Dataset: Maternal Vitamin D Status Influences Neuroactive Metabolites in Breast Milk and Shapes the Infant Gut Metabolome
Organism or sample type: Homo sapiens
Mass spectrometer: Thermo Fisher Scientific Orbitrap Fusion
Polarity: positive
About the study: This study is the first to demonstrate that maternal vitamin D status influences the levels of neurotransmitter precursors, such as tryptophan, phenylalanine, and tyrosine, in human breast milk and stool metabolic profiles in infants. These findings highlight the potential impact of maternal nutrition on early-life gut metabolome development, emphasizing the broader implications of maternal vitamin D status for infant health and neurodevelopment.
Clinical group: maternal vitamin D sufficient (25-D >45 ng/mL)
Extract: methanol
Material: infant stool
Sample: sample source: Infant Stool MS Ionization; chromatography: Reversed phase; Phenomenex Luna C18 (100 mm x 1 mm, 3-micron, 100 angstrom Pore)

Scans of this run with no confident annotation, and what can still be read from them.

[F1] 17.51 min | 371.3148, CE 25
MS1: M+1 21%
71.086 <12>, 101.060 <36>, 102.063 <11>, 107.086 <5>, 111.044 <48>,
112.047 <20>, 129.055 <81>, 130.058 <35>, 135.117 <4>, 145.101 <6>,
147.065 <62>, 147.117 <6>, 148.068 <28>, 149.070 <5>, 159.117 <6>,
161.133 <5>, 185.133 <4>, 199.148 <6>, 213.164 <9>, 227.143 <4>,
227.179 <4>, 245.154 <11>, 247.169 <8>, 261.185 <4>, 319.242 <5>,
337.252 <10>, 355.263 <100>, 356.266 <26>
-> Tentatively Di(2-ethylhexyl) adipate, CCCCC(CC)COC(=O)CCCCC(=O)OCC(CC)CCCC (C22H42O4, [M+H]+). (p = 0.64).
Peak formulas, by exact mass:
- 199.148 = C15H19+
- 185.133 = C14H17+
- 161.133 = C12H17+
- 159.117 = C12H15+
- 147.117 = C11H15+
- 147.065 = C6H11O4+
- 145.101 = C11H13+
- 129.055 = C6H9O3+
- 111.044 = C6H7O2+
- 107.086 = C8H11+
- 101.060 = C5H9O2+
- 71.086 = C5H11+
Chance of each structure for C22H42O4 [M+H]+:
- Di(2-ethylhexyl) adipate, CCCCC(CC)COC(=O)CCCCC(=O)OCC(CC)CCCC, p=64%
- not listed, p=36%

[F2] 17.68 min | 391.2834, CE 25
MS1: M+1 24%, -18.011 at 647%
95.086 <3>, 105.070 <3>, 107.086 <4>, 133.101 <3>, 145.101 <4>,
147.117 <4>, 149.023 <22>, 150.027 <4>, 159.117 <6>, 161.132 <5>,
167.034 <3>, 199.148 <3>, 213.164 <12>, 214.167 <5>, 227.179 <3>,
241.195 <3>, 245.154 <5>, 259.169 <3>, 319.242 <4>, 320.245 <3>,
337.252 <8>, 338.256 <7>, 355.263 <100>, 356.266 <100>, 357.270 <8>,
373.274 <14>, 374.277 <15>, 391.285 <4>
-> The ion is C24H39O4+. (p = 1.00).
Peak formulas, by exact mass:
- 391.285 = precursor
- 373.274 = C24H37O3+
- 355.263 = C24H35O2+
- 337.252 = C24H33O+
- 245.154 = C16H21O2+
- 213.164 = C16H21+
- 161.132 = C12H17+
- 159.117 = C12H15+
- 149.023 = C8H5O3+

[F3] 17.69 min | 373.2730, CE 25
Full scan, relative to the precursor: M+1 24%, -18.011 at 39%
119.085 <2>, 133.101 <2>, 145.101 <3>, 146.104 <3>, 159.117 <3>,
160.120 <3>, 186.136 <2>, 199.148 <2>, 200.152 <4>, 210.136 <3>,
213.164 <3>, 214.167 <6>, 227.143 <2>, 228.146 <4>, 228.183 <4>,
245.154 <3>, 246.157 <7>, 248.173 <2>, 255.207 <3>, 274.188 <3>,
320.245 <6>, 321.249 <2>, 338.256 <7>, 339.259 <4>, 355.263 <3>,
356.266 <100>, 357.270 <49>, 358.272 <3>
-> The ion is C24H37O3+. Much of the strong signal is not assigned to this ion.

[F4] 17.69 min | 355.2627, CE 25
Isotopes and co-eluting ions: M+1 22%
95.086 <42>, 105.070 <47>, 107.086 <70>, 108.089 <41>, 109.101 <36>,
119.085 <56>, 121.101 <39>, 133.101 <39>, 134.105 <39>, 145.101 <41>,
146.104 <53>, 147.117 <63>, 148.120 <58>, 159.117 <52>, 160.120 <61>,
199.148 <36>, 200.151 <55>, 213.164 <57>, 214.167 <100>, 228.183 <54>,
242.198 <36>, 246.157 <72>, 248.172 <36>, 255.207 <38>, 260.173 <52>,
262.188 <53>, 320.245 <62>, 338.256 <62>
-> Best ion formula, uncertain: C24H35O2+. Much of the strong signal is not assigned to this ion.

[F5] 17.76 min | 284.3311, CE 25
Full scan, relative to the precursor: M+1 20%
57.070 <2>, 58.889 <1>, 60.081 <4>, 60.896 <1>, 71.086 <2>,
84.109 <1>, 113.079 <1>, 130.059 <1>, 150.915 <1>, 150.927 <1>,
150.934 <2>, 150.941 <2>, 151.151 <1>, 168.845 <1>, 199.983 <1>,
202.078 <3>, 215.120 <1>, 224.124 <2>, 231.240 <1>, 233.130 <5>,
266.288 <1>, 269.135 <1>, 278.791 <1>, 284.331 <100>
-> The ion is C19H42N+. A better scan would help confirm this.

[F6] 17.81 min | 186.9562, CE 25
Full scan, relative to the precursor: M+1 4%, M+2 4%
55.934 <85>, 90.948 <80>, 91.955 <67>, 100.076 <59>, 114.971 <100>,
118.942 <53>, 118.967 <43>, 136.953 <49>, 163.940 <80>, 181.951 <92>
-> Likely inorganic or metal-containing ion. (p = 0.80)

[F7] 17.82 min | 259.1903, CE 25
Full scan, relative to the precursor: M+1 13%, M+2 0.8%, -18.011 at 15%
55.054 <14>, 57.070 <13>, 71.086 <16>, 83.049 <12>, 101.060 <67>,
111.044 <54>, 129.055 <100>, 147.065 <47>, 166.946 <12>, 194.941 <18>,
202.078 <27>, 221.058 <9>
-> [M+H]+ of C14H26O4; probably Mono(2-ethylhexyl) adipate, CCCCC(CC)COC(=O)CCCCC(=O)O or a near isomer. (p = 0.82).
Peak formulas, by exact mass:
- 147.065 = C6H11O4+
- 129.055 = C6H9O3+
- 111.044 = C6H7O2+
- 101.060 = C5H9O2+
- 83.049 = C5H7O+
- 71.086 = C5H11+
- 57.070 = C4H9+
- 55.054 = C4H7+
Chance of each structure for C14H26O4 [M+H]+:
- Mono(2-ethylhexyl) adipate, CCCCC(CC)COC(=O)CCCCC(=O)O, p=20%
- Diisobutyl adipate, CC(C)COC(=O)CCCCC(=O)OCC(C)C, p=4%
- not listed, p=76%

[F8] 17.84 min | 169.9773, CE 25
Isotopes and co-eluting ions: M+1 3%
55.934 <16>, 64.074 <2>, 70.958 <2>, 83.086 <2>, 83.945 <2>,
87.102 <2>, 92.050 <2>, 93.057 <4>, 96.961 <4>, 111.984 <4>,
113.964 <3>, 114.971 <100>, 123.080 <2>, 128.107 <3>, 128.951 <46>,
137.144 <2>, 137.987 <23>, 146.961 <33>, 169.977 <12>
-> Likely inorganic or metal-containing ion. (p = 0.80)

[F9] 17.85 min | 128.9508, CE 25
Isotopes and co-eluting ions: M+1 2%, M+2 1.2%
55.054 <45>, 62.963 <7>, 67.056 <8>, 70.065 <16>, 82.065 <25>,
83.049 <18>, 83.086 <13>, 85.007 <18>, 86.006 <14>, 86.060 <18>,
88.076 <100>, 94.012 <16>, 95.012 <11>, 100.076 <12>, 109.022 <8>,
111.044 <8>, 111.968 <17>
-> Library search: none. No confident formula.

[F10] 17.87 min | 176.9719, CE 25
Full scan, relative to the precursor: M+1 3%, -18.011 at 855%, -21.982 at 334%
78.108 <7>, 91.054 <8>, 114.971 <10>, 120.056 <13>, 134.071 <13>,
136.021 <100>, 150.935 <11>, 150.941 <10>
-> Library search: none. No confident formula.

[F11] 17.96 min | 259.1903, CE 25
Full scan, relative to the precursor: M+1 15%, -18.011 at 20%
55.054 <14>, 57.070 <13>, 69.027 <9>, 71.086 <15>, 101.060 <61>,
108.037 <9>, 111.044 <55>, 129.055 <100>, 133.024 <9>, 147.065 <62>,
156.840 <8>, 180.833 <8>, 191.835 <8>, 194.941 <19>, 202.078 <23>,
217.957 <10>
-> [M+H]+ of C14H26O4; probably Mono(2-ethylhexyl) adipate, CCCCC(CC)COC(=O)CCCCC(=O)O or a near isomer. (p = 0.80).
Peak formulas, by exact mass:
- 147.065 = C6H11O4+
- 129.055 = C6H9O3+
- 111.044 = C6H7O2+
- 101.060 = C5H9O2+
- 71.086 = C5H11+
- 57.070 = C4H9+
- 55.054 = C4H7+
Chance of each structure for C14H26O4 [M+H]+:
- Mono(2-ethylhexyl) adipate, CCCCC(CC)COC(=O)CCCCC(=O)O, p=20%
- Diisobutyl adipate, CC(C)COC(=O)CCCCC(=O)OCC(C)C, p=4%
- not listed, p=76%

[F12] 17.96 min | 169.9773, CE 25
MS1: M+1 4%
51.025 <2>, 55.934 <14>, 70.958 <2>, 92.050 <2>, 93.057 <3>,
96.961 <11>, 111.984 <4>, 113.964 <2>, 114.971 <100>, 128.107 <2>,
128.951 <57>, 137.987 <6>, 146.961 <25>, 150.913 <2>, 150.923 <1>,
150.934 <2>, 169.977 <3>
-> Likely inorganic or metal-containing ion. (p = 0.80)

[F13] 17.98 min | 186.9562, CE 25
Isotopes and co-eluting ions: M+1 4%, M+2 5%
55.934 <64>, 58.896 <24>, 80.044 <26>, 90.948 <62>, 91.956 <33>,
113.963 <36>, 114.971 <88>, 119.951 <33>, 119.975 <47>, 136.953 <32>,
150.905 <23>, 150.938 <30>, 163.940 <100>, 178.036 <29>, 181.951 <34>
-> Likely inorganic or metal-containing ion. (p = 0.80)

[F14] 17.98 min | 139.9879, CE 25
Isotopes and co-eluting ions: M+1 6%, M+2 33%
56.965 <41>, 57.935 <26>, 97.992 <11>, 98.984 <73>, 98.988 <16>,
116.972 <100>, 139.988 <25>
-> Likely inorganic or metal-containing ion. (p = 0.80)

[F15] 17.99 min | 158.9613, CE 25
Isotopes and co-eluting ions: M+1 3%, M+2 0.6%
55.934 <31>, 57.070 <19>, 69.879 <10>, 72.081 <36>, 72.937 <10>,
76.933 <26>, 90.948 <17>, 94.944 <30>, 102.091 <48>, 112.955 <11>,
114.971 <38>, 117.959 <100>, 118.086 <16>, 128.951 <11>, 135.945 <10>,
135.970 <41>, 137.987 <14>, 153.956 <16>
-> Likely inorganic or metal-containing ion. (p = 0.80)

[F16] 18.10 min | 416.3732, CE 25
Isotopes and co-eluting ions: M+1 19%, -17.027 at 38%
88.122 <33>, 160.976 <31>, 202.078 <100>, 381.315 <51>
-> Best ion formula, uncertain: C24H50NO4+. Much of the strong signal is not assigned to this ion.

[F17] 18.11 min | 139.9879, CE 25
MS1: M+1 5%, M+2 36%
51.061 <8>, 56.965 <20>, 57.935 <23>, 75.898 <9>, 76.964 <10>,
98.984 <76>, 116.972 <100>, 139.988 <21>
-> Likely inorganic or metal-containing ion. (p = 0.80)

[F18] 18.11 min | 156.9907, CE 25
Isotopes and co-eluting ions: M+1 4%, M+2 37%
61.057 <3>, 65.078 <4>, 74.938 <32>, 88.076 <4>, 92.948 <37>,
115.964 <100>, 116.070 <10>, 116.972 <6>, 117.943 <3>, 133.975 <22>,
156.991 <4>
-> Likely inorganic or metal-containing ion. (p = 0.80)

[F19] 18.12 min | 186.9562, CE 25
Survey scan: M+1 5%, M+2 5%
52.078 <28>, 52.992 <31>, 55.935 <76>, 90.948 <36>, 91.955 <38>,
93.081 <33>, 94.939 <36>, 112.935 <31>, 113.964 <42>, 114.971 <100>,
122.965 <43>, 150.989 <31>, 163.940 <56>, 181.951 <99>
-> Likely inorganic or metal-containing ion. (p = 0.80)
